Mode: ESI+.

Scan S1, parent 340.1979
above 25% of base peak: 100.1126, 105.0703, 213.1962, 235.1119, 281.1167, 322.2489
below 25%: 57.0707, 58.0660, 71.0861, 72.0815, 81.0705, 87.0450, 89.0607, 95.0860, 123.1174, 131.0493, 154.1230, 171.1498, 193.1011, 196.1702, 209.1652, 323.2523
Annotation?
Best ion formula, uncertain: C15H26N5O4+. This spectrum alone may not be enough to confirm it. Eluted at 179 s.
Peak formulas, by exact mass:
  57.0707 = C4H9+
  58.0660 = C3H8N+
  71.0861 = C5H11+
  72.0815 = C4H10N+
  81.0705 = C6H9+
  87.0450 = C4H7O2+
  95.0860 = C7H11+
  100.1126 = C6H14N+
  105.0703 = C8H9+
  123.1174 = C9H15+
  131.0493 = C9H7O+
  154.1230 = C9H16NO+
  171.1498 = C9H19N2O+
  196.1702 = C12H22NO+
  209.1652 = C12H21N2O+
  213.1962 = C12H25N2O+

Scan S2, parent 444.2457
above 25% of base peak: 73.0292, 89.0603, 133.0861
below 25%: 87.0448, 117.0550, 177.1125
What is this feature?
Likely formula C18H34O11 ([M+NH4]+, ion C18H38NO11+). Eluted at 185 s.
Peak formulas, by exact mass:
  73.0292 = C3H5O2+
  87.0448 = C4H7O2+
  89.0603 = C4H9O2+
  117.0550 = C5H9O3+
  133.0861 = C6H13O3+
  177.1125 = C8H17O4+
Candidates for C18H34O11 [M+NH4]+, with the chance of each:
  O=C(O)CCOCCOCCOCCOCCOCCOCCOCCC(=O)O, p=15%
  O=COCCOCCOCCOCCOCCOCCOCCOCCOC=O (in silico), p=14%
  none of these, p=71%

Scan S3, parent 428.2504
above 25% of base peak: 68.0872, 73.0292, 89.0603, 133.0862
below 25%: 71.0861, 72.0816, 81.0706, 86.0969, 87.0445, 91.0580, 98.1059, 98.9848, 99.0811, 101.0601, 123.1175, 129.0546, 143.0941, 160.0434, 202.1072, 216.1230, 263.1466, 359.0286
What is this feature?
Small ions: 133.0862 C6H13O3+, 123.1175 C9H15+, 101.0601 C5H9O2+, 99.0811 C6H11O+, 89.0603 C4H9O2+, 87.0445 C4H7O2+, 86.0969 C5H12N+, 81.0706 C6H9+, 73.0292 C3H5O2+, 72.0816 C4H10N+, 71.0861 C5H11+. Commonly read as 133.0862 (polyethylene glycol unit), 89.0603 (polyethylene glycol unit), though other structures fit. Formula candidates: C18H38NO10+ 0.14. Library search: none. Eluted at 184 s.

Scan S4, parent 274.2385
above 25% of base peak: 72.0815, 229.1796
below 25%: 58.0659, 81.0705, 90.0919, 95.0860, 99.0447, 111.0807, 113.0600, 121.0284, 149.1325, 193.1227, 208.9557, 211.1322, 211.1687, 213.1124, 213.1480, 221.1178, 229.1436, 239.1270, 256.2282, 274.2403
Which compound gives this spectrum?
Best ion formula, uncertain: C15H32NO3+. Eluted at 187 s.
Peak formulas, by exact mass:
  58.0659 = C3H8N+
  72.0815 = C4H10N+
  81.0705 = C6H9+
  90.0919 = C4H12NO+
  95.0860 = C7H11+
  99.0447 = C5H7O2+
  111.0807 = C7H11O+
  113.0600 = C6H9O2+
  149.1325 = C11H17+
  256.2282 = C15H30NO2+
  274.2403 = C15H32NO3+ precursor

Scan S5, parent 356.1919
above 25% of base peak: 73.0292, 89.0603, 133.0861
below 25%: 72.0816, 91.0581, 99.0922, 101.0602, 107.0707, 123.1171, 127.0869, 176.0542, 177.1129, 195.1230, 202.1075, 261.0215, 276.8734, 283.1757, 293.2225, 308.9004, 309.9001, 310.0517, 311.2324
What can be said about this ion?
Likely formula C14H26O9 ([M+NH4]+, ion C14H30NO9+). Eluted at 181 s.
Peak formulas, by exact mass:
  73.0292 = C3H5O2+
  89.0603 = C4H9O2+
  101.0602 = C5H9O2+
  107.0707 = C4H11O3+
  123.1171 = C9H15+
  133.0861 = C6H13O3+
  177.1129 = C8H17O4+
  195.1230 = C8H19O5+
  283.1757 = C12H27O7+
Candidates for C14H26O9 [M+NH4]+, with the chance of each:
  O=C(O)CCOCCOCCOCCOCCOCCC(=O)O, p=43%
  none of these, p=57%

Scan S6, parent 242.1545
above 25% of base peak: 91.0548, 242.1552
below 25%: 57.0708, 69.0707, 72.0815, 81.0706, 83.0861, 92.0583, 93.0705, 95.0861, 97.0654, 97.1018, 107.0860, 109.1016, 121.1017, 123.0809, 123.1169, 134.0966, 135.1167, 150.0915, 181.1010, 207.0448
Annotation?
Best ion formula, uncertain: C16H20NO+. Eluted at 180 s.
Peak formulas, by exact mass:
  57.0708 = C4H9+
  69.0707 = C5H9+
  72.0815 = C4H10N+
  81.0706 = C6H9+
  83.0861 = C6H11+
  91.0548 = C7H7+
  93.0705 = C7H9+
  95.0861 = C7H11+
  97.0654 = C6H9O+
  97.1018 = C7H13+
  107.0860 = C8H11+
  109.1016 = C8H13+
  121.1017 = C9H13+
  123.0809 = C8H11O+
  123.1169 = C9H15+
  134.0966 = C9H12N+
  135.1167 = C10H15+
  150.0915 = C9H12NO+
  181.1010 = C14H13+
  242.1552 = C16H20NO+ precursor

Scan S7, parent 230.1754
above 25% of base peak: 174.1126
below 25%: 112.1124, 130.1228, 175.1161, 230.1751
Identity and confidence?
Likely Icaridin, CCC(C)OC(=O)N1CCCCC1CCO (C12H23NO3, [M+H]+). Eluted at 181 s.
Peak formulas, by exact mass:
  112.1124 = C7H14N+
  130.1228 = C7H16NO+ from *N1CCCCC1CCO
  174.1126 = C8H16NO3+ from *OC(=O)N1CCCCC1CCO
  230.1751 = C12H24NO3+ precursor
Candidates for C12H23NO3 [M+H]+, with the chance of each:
  Icaridin, CCC(C)OC(=O)N1CCCCC1CCO, p=81%
  none of these, p=19%

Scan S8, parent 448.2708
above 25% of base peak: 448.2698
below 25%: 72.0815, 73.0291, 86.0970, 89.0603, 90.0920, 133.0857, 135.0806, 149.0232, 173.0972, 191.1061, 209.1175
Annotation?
Best ion formula, uncertain: C25H38NO6+. Class: Benzene and substituted derivatives. Eluted at 184 s.
Peak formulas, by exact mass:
  72.0815 = C4H10N+
  73.0291 = C3H5O2+
  86.0970 = C5H12N+
  90.0920 = C4H12NO+
  135.0806 = C9H11O+
  149.0232 = C8H5O3+
  173.0972 = C12H13O+
  209.1175 = C12H17O3+
  448.2698 = C25H38NO6+ precursor
Candidates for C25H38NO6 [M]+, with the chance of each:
  CC(C)(c1ccc(OCC(O)CO)cc1)c1ccc(OCC(O)C[N+](C)(C)CCO)cc1 (in silico), p=17%
  none of these, p=83%

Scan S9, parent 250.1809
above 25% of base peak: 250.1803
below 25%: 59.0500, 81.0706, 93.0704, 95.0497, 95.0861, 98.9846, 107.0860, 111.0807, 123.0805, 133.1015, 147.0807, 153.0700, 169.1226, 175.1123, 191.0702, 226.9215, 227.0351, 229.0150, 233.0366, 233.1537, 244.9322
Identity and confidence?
Best ion formula, uncertain: C15H24NO2+. Eluted at 187 s.
Peak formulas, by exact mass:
  59.0500 = C3H7O+
  81.0706 = C6H9+
  93.0704 = C7H9+
  95.0497 = C6H7O+
  95.0861 = C7H11+
  107.0860 = C8H11+
  111.0807 = C7H11O+
  123.0805 = C8H11O+
  133.1015 = C10H13+
  147.0807 = C10H11O+
  169.1226 = C10H17O2+
  175.1123 = C12H15O+
  233.1537 = C15H21O2+
  250.1803 = C15H24NO2+ precursor

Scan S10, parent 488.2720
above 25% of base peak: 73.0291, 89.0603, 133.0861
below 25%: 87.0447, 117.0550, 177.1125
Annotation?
Best ion formula, uncertain: C20H42NO12+. Eluted at 187 s.
Peak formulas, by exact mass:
  73.0291 = C3H5O2+
  87.0447 = C4H7O2+
  89.0603 = C4H9O2+
  117.0550 = C5H9O3+
  133.0861 = C6H13O3+
  177.1125 = C8H17O4+
Candidates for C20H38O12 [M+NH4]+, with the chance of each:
  O=COCCOCCOCCOCCOCCOCCOCCOCCOCCOC=O (in silico), p=12%
  O=C(O)CCOCCOCCOCCOCCOCCOCCOCCOCCC(=O)O, p=7%
  none of these, p=81%

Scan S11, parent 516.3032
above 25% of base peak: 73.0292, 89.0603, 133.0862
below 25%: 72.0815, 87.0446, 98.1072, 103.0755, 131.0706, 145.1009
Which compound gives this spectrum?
Small ions: 133.0862 C6H13O3+, 131.0706 C6H11O3+, 103.0755 C5H11O2+, 89.0603 C4H9O2+, 87.0446 C4H7O2+, 73.0292 C3H5O2+, 72.0815 C4H10N+. Commonly read as 133.0862 (polyethylene glycol unit), 89.0603 (polyethylene glycol unit), though other structures fit. No confident formula. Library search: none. Eluted at 188 s.

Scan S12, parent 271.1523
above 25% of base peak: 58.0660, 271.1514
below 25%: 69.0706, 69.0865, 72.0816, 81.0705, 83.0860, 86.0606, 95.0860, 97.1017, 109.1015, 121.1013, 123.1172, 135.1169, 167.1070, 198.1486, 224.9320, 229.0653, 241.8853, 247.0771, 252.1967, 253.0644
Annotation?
Small ions: 135.1169 C10H15+, 121.1013 C9H13+, 109.1015 C8H13+, 97.1017 C7H13+, 95.0860 C7H11+, 86.0606 C4H8NO+, 83.0860 C6H11+, 81.0705 C6H9+, 72.0816 C4H10N+, 69.0706 C5H9+. No confident formula. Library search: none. Eluted at 183 s.

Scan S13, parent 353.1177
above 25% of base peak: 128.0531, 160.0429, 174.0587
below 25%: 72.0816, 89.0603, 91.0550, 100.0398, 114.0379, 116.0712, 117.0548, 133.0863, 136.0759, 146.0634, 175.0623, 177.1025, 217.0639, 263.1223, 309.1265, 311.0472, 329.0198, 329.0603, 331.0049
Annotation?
Tentatively Benzylpenicilloic acid, CC1(C)SC(C(NC(=O)Cc2ccccc2)C(=O)O)NC1C(=O)O (C16H20N2O5S, [M+H]+). Eluted at 186 s.
Peak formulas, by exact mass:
  72.0816 = C4H10N+
  89.0603 = C4H9O2+
  91.0550 = C7H7+
  100.0398 = C4H6NO2+
  114.0379 = C5H8NS+
  116.0712 = C5H10NO2+
  117.0548 = C5H9O3+
  128.0531 = C6H10NS+
  133.0863 = C6H13O3+
  136.0759 = C8H10NO+
  146.0634 = C6H12NOS+
  160.0429 = C6H10NO2S+
  174.0587 = C7H12NO2S+
  177.1025 = C10H13N2O+
  217.0639 = C8H13N2O3S+
  263.1223 = C14H19N2OS+
  309.1265 = C15H21N2O3S+
Candidates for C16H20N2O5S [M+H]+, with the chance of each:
  Benzylpenicilloic acid, CC1(C)SC(C(NC(=O)Cc2ccccc2)C(=O)O)NC1C(=O)O, p=66%
  CC1(C)C(C(=O)O)N2C(=O)C(NC(=O)Cc3ccccc3)C2[SH]1O, p=7%
  none of these, p=27%

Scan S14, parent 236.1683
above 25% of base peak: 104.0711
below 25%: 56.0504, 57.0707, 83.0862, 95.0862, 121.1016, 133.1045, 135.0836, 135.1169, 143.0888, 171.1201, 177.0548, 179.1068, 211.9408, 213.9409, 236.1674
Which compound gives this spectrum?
Small ions: 104.0711 C4H10NO2+. Formula candidates: C11H26NO2S+ 0.25. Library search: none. Eluted at 184 s.

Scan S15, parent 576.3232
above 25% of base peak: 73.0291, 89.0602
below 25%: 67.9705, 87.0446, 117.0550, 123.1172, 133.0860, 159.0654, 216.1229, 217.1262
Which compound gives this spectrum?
Likely formula C24H46O14 ([M+NH4]+, ion C24H50NO14+). This scan alone may not settle the call. Eluted at 190 s.
Peak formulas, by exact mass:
  73.0291 = C3H5O2+
  87.0446 = C4H7O2+
  89.0602 = C4H9O2+
  117.0550 = C5H9O3+
  123.1172 = C9H15+
  133.0860 = C6H13O3+
  159.0654 = C7H11O4+
  216.1229 = C10H18NO4+
Candidates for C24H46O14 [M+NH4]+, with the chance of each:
  O=COCCOCCOCCOCCOCCOCCOCCOCCOCCOCCOCCOC=O (in silico), p=9%
  O=C(O)CCOCCOCCOCCOCCOCCOCCOCCOCCOCCOCCC(=O)O, p=8%
  none of these, p=83%

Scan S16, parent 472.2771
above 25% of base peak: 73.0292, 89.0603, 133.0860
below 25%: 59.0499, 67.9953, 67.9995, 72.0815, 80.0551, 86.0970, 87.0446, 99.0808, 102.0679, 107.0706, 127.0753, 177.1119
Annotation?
Small ions: 107.0706 C4H11O3+, 99.0808 C6H11O+, 89.0603 C4H9O2+, 87.0446 C4H7O2+, 86.0970 C5H12N+, 73.0292 C3H5O2+, 72.0815 C4H10N+. Commonly read as 89.0603 (polyethylene glycol unit), though other structures fit. No confident formula. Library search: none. Eluted at 186 s.

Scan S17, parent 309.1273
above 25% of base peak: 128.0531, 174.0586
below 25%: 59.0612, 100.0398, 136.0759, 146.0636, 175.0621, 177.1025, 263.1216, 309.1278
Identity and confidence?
Likely benzylpenilloic acid, CC1(C)SC(CNC(=O)Cc2ccccc2)NC1C(=O)O (C15H20N2O3S, [M+H]+). Eluted at 183 s.
Peak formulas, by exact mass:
  59.0612 = C2H7N2+
  100.0398 = C4H6NO2+
  128.0531 = C6H10NS+
  136.0759 = C8H10NO+ from *NC(=O)Cc1ccccc1
  146.0636 = C6H12NOS+
  174.0586 = C7H12NO2S+ from *CC1NC(C(=O)O)C(C)(C)S1
  177.1025 = C10H13N2O+
  263.1216 = C14H19N2OS+
  309.1278 = C15H21N2O3S+ precursor
Candidates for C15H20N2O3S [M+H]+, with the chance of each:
  benzylpenilloic acid, CC1(C)SC(CNC(=O)Cc2ccccc2)NC1C(=O)O, p=77%
  none of these, p=23%

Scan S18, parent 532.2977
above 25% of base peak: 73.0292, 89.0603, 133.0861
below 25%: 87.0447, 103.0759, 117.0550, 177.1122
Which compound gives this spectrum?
Best ion formula, uncertain: C22H46NO13+. This scan alone may not settle the call. Eluted at 188 s.
Peak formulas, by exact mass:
  73.0292 = C3H5O2+
  87.0447 = C4H7O2+
  89.0603 = C4H9O2+
  103.0759 = C5H11O2+
  117.0550 = C5H9O3+
  133.0861 = C6H13O3+
  177.1122 = C8H17O4+
Candidates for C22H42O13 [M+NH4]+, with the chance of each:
  O=C(O)CCOCCOCCOCCOCCOCCOCCOCCOCCOCCC(=O)O, p=11%
  O=COCCOCCOCCOCCOCCOCCOCCOCCOCCOCCOC=O (in silico), p=6%
  none of these, p=83%

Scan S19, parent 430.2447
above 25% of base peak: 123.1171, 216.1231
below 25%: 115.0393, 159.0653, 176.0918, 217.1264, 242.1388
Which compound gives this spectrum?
Likely COC(=O)CCC(=O)OCCN1C(C)(C)CC(OC(=O)CCC(=O)OC)CC1(C)C (C21H35NO8, [M+H]+). Eluted at 179 s.
Peak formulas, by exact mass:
  115.0393 = C5H7O3+ from *C(=O)CCC(=O)OC
  123.1171 = C9H15+
  159.0653 = C7H11O4+ from *CCOC(=O)CCC(=O)OC
  176.0918 = C7H14NO4+
  216.1231 = C10H18NO4+
  242.1388 = C12H20NO4+
Candidates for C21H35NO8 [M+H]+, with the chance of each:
  COC(=O)CCC(=O)OCCN1C(C)(C)CC(OC(=O)CCC(=O)OC)CC1(C)C, p=78%
  none of these, p=22%

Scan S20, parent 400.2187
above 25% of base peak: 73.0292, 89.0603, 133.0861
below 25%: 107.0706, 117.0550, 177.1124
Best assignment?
Best ion formula, uncertain: C16H34NO10+. Eluted at 183 s.
Peak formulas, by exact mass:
  73.0292 = C3H5O2+
  89.0603 = C4H9O2+
  107.0706 = C4H11O3+
  117.0550 = C5H9O3+
  133.0861 = C6H13O3+
  177.1124 = C8H17O4+
Candidates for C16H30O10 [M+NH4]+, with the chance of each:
  O=C(O)CCOCCOCCOCCOCCOCCOCCC(=O)O, p=38%
  O=COCCOCCOCCOCCOCCOCCOCCOC=O (in silico), p=3%
  none of these, p=59%

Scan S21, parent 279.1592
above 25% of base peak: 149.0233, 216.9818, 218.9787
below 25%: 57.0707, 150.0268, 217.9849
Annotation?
Likely formula C16H22O4 ([M+H]+, ion C16H23O4+). Eluted at 190 s.
Peak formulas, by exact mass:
  57.0707 = C4H9+
  149.0233 = C8H5O3+
Candidates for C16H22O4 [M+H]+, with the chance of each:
  Diisobutyl phthalate, CC(C)COC(=O)c1ccccc1C(=O)OCC(C)C, p=13%
  Dibutyl phthalate, CCCCOC(=O)c1ccccc1C(=O)OCCCC, p=11%
  Octyl hydrogen phthalate, CCCCCCCCOC(=O)c1ccccc1C(=O)O, p=9%
  none of these, p=67%

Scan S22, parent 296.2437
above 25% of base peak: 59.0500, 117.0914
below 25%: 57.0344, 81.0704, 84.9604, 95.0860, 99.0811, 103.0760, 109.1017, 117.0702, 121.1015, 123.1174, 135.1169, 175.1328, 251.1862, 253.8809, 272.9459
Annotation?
Best ion formula, uncertain: C14H34NO5+. Eluted at 182 s.
Peak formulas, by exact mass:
  57.0344 = C3H5O+
  59.0500 = C3H7O+
  81.0704 = C6H9+
  95.0860 = C7H11+
  99.0811 = C6H11O+
  103.0760 = C5H11O2+
  109.1017 = C8H13+
  117.0702 = C9H9+
  117.0914 = C6H13O2+
  121.1015 = C9H13+
  123.1174 = C9H15+
  135.1169 = C10H15+
  251.1862 = C12H27O5+
Candidates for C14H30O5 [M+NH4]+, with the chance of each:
  CCOCC(C)OCC(C)OCC(C)OCC(C)O, p=6%
  2-[2-[2-(2-ethoxypropoxy)propoxy]propoxy]propan-1-ol, CCOC(C)COC(C)COC(C)COC(C)CO, p=4%
  none of these, p=90%

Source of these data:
Source: Mus musculus
Acquired on: Q Exactive Plus
Material: cells
Strain: Neuro-2a
Treatment: imidacloprid
Title: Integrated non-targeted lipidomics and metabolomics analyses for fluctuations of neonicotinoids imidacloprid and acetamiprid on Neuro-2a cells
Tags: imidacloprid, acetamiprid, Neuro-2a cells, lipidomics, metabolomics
